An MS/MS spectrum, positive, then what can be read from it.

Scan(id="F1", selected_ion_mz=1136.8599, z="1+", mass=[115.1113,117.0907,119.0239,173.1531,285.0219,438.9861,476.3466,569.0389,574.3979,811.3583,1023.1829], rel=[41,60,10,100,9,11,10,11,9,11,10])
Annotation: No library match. Formula: undetermined. By mass alone: 173.1531 C10H21O2+, 117.0907 C6H13O2+, 115.1113 C7H15O+. Observed at 8.5 min.

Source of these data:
Source given for the study: soil microbial community
Instrument: LTQ Orbitrap Velos Pro
Preparation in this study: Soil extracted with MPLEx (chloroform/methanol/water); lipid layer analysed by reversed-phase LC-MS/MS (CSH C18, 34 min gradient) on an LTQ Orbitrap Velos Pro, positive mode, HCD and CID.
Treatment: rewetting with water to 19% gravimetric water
Time: 90 min after wet-up
Material: arid grassland soil
Method: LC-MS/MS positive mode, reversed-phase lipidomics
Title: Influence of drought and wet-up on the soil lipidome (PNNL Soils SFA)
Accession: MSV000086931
